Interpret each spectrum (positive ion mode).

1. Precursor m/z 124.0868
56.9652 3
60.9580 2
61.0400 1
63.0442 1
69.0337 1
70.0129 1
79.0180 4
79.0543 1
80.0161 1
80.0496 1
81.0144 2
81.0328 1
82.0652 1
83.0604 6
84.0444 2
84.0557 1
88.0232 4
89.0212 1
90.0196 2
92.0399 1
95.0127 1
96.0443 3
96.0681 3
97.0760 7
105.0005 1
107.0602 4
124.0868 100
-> Composition C6H10N3+; not identified further. RT = 406 s

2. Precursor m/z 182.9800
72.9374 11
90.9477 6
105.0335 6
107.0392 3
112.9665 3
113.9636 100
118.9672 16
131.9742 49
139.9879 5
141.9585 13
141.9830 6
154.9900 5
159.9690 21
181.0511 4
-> Likely iron adduct ion: FeC6H9NS+. Confidence 0.78. RT = 414 s

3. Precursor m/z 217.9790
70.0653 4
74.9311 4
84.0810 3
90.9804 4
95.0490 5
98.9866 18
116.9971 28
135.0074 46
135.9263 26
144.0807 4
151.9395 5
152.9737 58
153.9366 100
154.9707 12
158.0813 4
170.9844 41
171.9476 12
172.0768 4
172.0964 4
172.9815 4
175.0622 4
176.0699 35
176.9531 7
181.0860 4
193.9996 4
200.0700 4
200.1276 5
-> Reads as inorganic or metal-containing ion. Confidence 0.80. RT = 412 s

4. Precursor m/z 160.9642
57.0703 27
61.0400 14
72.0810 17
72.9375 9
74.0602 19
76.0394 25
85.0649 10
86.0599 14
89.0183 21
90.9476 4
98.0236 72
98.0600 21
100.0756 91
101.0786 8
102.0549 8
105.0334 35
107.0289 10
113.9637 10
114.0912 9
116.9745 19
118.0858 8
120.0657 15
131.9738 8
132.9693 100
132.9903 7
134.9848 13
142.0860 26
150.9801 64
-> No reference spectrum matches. No confident formula. Neutral losses: CO to 132.9693, CO2 to 116.9745. RT = 405 s

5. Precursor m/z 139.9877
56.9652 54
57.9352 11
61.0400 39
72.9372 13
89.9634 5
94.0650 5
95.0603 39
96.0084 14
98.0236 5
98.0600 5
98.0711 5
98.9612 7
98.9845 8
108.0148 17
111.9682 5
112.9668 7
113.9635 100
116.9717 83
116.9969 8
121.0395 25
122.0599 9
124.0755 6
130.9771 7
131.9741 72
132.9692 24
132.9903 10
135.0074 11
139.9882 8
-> Reads as inorganic or metal-containing ion. A better scan would help confirm this. Confidence 0.78. RT = 412 s

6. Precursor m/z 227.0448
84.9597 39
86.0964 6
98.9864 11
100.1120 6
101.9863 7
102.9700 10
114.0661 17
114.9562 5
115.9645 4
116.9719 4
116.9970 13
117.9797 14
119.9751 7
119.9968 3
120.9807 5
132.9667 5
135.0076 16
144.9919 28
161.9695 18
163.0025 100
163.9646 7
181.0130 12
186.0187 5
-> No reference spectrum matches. No confident formula. RT = 405 s

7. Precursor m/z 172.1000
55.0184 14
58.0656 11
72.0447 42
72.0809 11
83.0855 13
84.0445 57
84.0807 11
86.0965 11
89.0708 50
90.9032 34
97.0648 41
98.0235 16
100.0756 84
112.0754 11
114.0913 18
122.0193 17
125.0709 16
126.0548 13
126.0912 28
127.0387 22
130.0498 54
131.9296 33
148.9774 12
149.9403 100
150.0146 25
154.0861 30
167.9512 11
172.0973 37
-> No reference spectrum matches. No confident formula. RT = 408 s

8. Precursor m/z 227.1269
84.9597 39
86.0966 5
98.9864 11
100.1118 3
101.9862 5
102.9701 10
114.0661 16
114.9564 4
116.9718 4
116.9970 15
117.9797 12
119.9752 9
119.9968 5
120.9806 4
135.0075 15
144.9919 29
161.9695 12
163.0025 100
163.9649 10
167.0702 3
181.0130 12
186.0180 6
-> Tentative composition C12H19O4+. The call may need more than this one scan. Much of the strong signal is not assigned to this ion. RT = 411 s

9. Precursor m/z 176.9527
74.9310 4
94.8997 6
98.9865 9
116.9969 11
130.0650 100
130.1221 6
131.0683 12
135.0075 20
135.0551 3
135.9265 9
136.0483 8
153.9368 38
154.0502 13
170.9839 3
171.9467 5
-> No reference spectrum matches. No confident formula. RT = 404 s

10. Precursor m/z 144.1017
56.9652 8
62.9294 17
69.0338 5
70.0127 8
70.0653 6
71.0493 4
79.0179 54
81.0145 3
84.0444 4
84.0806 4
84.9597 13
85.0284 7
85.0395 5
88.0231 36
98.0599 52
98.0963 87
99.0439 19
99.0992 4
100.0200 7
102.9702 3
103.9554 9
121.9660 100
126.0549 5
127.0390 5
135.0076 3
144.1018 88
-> Composition C7H14NO2+; not identified further. Confidence 0.95. RT = 411 s.
Fragment ions: 69.0338 = C4H5O+ (C3H9NO lost); 70.0653 = C4H8N+ (C3H6O2 lost); 71.0493 = C4H7O+ (C3H7NO lost); 79.0179 = C5H3O+ (C2H11NO lost); 85.0284 = C4H5O2+ (C3H9N lost); 98.0599 = C5H8NO+ (C2H6O lost); 98.0963 = C6H12N+ (CH2O2 lost); 99.0439 = C5H7O2+ (C2H7N lost); 144.1018 = C7H14NO2+ (precursor)

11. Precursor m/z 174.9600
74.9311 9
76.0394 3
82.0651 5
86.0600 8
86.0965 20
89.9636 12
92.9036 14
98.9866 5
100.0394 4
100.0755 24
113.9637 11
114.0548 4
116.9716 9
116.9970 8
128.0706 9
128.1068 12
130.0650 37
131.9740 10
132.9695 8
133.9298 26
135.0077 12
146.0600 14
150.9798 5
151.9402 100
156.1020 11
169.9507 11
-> Reads as inorganic or metal-containing ion. A better scan would help confirm this. Confidence 0.78. RT = 416 s

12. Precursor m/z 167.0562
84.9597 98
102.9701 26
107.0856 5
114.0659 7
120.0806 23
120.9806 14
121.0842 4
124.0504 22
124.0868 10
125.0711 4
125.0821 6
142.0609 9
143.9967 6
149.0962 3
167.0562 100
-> Likely formula C6H6N4O2 ([M+H]+, ion C6H7N4O2+). Much of the strong signal is not assigned to this ion. RT = 413 s

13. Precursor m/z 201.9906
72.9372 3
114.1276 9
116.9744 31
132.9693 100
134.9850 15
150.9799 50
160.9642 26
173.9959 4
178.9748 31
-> Reads as inorganic or metal-containing ion. Confidence 0.80. RT = 411 s

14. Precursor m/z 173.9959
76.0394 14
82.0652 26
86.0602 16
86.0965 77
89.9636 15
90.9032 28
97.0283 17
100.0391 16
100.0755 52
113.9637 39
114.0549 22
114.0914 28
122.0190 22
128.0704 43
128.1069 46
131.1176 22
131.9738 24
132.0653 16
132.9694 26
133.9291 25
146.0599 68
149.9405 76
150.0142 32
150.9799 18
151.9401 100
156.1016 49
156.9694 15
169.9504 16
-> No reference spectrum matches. No confident formula. Neutral losses: NH3 to 156.9694. Low-mass fragments fit 97.0283 C5H5O2+. RT = 410 s

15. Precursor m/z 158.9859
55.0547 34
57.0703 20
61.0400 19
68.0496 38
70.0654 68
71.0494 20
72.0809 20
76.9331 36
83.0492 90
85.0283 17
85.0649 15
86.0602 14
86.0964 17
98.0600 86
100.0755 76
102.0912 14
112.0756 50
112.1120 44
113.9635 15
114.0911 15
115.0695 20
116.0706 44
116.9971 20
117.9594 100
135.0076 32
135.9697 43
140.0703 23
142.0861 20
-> Reads as inorganic or metal-containing ion. A better scan would help confirm this. Confidence 0.78. RT = 409 s

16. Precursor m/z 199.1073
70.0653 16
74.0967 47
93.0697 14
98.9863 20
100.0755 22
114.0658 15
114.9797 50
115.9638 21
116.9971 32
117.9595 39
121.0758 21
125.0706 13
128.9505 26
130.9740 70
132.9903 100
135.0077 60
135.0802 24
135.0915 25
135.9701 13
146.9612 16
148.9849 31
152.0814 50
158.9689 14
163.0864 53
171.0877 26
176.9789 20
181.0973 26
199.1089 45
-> Tentative composition C9H15N2O3+. This ion alone may not settle the call. Much of the strong signal is not assigned to this ion. RT = 416 s

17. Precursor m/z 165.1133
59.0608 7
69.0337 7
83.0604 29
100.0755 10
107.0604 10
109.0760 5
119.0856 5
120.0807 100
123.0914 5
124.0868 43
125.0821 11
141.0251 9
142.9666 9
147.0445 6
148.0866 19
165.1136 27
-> Composition C8H13N4+; not identified further. Confidence 0.94. RT = 413 s.
Fragment ions: 59.0608 = C2H7N2+; 83.0604 = C4H7N2+ (C4H6N2 lost); 107.0604 = C6H7N2+ (C2H6N2 lost); 109.0760 = C6H9N2+ (C2H4N2 lost); 123.0914 = C7H11N2+ (CH2N2 lost); 124.0868 = C6H10N3+ (C2H3N lost); 125.0821 = C5H9N4+ (C3H4 lost); 148.0866 = C8H10N3+ (NH3 lost); 165.1136 = C8H13N4+ (precursor)

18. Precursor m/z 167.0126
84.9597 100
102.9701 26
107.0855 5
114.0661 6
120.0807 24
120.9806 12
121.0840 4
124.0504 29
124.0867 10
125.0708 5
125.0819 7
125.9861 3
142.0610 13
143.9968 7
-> Reads as inorganic or metal-containing ion. A better scan would help confirm this. Confidence 0.78. RT = 415 s

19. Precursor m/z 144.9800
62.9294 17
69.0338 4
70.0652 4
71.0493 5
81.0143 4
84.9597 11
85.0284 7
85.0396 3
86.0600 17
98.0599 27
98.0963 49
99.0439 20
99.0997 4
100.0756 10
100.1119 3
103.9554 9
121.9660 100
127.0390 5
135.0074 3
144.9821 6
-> Reads as inorganic or metal-containing ion. A better scan would help confirm this. Confidence 0.77. RT = 414 s

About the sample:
Source: Homo sapiens
Acquired on: Q Exactive
Preparation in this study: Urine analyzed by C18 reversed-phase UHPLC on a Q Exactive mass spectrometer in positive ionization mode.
This injection: clinical group: type 1 diabetes; material: urine; method: C18 RP-UHPLC positive mode, Q Exactive
Data set: SEED Grants - - Urine
